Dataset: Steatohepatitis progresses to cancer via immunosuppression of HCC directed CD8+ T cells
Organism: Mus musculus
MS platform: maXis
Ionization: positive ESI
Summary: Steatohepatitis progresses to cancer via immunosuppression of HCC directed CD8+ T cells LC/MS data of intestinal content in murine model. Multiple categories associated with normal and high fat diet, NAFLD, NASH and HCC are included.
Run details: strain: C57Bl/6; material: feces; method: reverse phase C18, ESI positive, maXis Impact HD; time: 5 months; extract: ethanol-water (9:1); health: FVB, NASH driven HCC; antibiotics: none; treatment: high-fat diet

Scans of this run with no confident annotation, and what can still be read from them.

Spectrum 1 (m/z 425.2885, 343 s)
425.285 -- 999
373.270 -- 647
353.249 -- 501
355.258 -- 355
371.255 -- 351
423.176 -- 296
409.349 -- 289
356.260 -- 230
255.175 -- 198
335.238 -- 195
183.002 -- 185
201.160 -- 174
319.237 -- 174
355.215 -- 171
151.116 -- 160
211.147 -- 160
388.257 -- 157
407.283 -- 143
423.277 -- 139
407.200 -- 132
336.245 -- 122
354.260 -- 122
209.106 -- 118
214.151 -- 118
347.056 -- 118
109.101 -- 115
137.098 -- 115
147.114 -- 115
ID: Best ion formula, uncertain: C24H41O6+. Some main peaks are unassigned, so the spectrum may be mixed.

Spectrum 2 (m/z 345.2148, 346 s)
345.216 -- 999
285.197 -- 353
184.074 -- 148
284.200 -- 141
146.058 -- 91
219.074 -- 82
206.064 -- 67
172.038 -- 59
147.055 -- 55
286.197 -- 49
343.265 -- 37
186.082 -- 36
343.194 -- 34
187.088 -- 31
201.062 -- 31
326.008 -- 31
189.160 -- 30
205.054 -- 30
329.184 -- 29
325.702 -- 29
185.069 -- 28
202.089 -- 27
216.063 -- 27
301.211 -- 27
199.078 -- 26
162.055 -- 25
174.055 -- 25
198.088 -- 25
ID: Ranked ion formulas (unconfirmed): C20H29N2O3+ (64% of fragment height). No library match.

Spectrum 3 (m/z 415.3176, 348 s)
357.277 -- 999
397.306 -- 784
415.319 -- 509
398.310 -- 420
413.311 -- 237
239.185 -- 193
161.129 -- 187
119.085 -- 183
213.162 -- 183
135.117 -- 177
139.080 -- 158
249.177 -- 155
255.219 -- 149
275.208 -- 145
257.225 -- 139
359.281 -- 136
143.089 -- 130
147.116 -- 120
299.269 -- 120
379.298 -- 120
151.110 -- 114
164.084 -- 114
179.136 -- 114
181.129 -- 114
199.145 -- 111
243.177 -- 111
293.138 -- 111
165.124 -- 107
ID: Ion formula C27H43O3+; adduct and structure open. This scan alone may not settle the call.
Fragment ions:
  119.085 = C9H11+
  135.117 = C10H15+
  147.116 = C11H15+
  151.110 = C10H15O+
  213.162 = C16H21+
  257.225 = C19H29+
  299.269 = C22H35+
  357.277 = C24H37O2+ loss of C3H6O
  379.298 = C27H39O+ loss of 2 H2O
  397.306 = C27H41O2+ loss of H2O
  415.319 = precursor

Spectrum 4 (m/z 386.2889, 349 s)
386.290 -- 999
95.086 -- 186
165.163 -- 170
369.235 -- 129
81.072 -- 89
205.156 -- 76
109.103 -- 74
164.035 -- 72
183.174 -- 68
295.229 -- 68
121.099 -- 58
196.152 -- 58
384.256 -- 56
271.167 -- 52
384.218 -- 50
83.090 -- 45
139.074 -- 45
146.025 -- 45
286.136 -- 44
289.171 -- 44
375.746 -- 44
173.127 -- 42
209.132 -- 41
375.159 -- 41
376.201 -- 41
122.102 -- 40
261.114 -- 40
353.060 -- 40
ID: Best ion formula, uncertain: C21H40NO5+.

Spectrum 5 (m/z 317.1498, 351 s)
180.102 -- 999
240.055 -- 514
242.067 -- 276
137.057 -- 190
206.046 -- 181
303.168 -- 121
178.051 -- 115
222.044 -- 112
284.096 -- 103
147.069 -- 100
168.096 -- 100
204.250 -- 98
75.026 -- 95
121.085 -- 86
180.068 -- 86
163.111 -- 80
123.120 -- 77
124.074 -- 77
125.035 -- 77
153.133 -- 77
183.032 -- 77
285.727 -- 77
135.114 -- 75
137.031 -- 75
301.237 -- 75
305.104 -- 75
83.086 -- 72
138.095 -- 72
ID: Fragments with one fitting formula: 121.085 C5H13O3+, 83.086 C6H11+. Formula: undetermined. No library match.

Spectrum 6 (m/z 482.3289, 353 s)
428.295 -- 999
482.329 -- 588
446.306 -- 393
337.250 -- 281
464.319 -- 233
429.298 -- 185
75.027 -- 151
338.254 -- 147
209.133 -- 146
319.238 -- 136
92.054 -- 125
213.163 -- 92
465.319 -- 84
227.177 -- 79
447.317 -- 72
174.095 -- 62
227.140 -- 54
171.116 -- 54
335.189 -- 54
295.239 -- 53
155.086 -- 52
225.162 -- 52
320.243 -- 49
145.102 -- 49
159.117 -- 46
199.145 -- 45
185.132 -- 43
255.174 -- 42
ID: [M+H]+ of C27H47NO4S; a weak lead is CSCCNC(=O)CCC(C)C1CCC2C3C(O)CC4CC(O)CCC4(C)C3CC(O)C12C or something close to it.
Fragment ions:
  75.027 = C3H7S+
  145.102 = C8H17S+
  155.086 = C9H15S+
  159.117 = C12H15+
  171.116 = C13H15+
  174.095 = C8H16NOS+
  185.132 = C14H17+
  199.145 = C15H19+
  213.163 = C16H21+
  225.162 = C17H21+
  227.140 = C16H19O+
  227.177 = C17H23+
  319.238 = C24H31+
  428.295 = C27H42NOS+ loss of 3 H2O
  446.306 = C27H44NO2S+ loss of 2 H2O
  464.319 = C27H46NO3S+ loss of H2O
  482.329 = precursor
Candidates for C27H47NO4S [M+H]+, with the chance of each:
  CSCCNC(=O)CCC(C)C1CCC2C3C(O)CC4CC(O)CCC4(C)C3CC(O)C12C (41%)
  CSCCNC(=O)CCC(C)C1CCC2C3C(O)C(O)C4CC(O)CCC4(C)C3CCC12C (12%)
  something else (47%)

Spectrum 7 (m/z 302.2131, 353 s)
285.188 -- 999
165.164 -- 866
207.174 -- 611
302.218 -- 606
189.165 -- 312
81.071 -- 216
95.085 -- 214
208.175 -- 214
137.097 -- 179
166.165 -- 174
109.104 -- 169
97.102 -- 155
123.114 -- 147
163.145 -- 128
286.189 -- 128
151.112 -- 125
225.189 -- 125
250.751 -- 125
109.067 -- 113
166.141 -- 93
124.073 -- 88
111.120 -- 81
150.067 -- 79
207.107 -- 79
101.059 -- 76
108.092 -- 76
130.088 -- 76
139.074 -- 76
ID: Fragments with one fitting formula: 165.164 C12H21+, 95.085 C7H11+, 81.071 C6H9+. Ranked ion formulas (unconfirmed): C16H32NO2S+ (56% of fragment height). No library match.

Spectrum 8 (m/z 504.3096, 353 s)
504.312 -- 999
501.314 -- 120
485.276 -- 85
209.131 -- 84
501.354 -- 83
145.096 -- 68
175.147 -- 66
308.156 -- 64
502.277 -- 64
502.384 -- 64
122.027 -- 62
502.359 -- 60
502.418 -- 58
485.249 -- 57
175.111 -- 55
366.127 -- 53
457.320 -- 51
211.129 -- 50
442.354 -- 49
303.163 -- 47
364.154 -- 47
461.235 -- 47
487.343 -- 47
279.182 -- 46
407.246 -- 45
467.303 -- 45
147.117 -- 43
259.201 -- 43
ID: Ion formula C27H47NNaO4S+; adduct and structure open. Another ion of the same compound would help confirm this.

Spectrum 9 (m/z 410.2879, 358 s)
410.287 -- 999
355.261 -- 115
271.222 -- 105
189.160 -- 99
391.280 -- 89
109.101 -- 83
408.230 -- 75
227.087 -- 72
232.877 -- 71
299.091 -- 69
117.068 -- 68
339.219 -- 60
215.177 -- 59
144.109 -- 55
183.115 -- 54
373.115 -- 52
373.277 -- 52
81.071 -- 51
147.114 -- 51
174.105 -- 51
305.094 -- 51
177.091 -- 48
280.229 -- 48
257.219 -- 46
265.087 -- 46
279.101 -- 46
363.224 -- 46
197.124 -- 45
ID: Best ion formula, uncertain: C23H40NO5+. This scan alone may not settle the call.

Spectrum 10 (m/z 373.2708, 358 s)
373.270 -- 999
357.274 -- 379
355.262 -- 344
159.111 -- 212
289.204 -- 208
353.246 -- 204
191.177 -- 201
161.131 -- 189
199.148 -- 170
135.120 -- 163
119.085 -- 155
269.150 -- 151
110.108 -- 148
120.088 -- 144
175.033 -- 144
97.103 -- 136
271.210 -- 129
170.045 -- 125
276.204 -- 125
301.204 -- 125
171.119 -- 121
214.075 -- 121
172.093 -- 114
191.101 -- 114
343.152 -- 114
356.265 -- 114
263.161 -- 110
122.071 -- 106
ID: Ion formula C24H37O3+; adduct and structure open. This scan alone may not settle the call.

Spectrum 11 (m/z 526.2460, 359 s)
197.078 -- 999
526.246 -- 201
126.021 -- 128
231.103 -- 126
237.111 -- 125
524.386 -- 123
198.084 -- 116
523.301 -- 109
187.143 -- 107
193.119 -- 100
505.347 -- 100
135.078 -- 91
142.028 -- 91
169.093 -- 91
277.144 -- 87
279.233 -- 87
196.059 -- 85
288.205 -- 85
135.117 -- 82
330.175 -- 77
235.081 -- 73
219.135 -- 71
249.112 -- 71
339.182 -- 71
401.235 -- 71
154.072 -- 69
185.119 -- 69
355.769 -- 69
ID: Fragments with one fitting formula: 135.117 C10H15+. Formula: undetermined. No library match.

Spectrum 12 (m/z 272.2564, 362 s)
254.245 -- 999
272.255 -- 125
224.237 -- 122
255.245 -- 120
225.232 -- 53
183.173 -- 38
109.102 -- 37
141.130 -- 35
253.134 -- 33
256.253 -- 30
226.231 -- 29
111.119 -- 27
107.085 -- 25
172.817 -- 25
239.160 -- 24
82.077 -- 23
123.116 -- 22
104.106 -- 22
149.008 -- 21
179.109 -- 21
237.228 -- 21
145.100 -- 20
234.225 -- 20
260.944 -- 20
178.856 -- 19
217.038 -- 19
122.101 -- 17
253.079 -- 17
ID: Ion formula C16H34NO2+; adduct and structure open. This scan alone may not settle the call.
Fragment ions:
  224.237 = C15H30N+ loss of CH4O2
  254.245 = C16H32NO+ loss of H2O
  272.255 = precursor

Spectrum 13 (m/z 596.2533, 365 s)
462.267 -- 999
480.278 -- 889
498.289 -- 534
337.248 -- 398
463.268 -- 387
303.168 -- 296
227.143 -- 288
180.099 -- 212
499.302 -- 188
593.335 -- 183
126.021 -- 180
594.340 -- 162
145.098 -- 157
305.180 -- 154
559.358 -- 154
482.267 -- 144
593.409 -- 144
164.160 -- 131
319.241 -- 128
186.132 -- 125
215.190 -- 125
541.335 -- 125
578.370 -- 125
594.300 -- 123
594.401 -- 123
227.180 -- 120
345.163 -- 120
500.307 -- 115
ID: Best ion formula, uncertain: C26H46NO10S2+.
Fragment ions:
  126.021 = C2H8NO3S+
  186.132 = C10H20NS+
  337.248 = C24H33O+
  482.267 = C25H40NO8+
  498.289 = C26H44NO6S+ loss of H2O4S
Candidates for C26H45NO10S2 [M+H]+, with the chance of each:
  3-Sulfocholyltaurine, CC(CCC(=O)NCCS(=O)(=O)O)C1CCC2C3C(O)CC4CC(OS(=O)(=O)O)CCC4(C)C3CC(O)C12C (14%)
  CC(CCC(=O)NCCS(=O)(=O)O)C1CCC2C3C(OS(=O)(=O)O)CC4CC(O)CCC4(C)C3CC(O)C12C (5%)
  something else (81%)

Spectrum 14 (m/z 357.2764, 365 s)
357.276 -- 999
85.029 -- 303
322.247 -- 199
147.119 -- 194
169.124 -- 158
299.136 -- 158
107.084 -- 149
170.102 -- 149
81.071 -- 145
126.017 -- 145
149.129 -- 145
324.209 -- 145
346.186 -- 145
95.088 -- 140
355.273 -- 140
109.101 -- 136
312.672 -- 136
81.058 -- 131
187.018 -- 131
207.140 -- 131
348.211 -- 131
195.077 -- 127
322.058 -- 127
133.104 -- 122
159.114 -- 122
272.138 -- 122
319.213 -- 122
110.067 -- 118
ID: Best ion formula, uncertain: C24H37O2+. This scan alone may not settle the call. Some main peaks are unassigned, so the spectrum may be mixed.

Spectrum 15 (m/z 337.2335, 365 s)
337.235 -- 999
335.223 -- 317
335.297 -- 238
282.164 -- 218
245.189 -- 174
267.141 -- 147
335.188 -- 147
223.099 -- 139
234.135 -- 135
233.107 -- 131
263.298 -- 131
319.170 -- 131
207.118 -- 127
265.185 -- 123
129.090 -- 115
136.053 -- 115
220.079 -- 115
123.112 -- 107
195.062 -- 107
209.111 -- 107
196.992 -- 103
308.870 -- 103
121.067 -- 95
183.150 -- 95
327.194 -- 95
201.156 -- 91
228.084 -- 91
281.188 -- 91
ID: Ion formula C18H34NaO4+; adduct and structure open. Another ion of the same compound would help confirm this. Some main peaks are unassigned, so the spectrum may be mixed.

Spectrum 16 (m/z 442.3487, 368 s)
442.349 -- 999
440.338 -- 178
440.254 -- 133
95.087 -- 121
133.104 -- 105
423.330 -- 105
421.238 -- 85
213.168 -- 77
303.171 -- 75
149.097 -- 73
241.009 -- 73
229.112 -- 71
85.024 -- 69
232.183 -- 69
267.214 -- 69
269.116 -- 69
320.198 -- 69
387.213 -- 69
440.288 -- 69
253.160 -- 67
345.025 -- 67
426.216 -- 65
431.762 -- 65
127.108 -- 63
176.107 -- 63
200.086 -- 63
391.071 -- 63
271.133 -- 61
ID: Best ion formula, uncertain: C25H48NO5+. This scan alone may not settle the call.

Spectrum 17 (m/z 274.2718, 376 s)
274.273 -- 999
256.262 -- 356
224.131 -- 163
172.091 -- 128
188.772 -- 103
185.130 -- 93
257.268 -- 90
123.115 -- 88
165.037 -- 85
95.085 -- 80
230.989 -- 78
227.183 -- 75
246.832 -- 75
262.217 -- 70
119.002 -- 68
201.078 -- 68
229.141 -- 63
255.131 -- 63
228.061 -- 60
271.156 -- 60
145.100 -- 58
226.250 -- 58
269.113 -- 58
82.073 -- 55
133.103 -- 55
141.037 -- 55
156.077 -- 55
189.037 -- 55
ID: Ion formula C16H36NO2+; adduct and structure open. This scan alone may not settle the call.

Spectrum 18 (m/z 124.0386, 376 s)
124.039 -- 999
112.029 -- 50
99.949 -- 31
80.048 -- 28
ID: Best ion formula, uncertain: C6H6NO2+.

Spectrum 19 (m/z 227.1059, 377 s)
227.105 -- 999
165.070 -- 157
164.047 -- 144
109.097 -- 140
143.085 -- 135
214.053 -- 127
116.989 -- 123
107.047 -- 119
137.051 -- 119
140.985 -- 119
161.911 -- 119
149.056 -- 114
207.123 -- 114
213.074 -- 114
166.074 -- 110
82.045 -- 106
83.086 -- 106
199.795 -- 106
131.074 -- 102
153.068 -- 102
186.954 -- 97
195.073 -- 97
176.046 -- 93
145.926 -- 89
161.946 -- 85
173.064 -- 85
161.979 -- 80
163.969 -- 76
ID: Ion formula C15H15O2+; adduct and structure open. This scan alone may not settle the call.
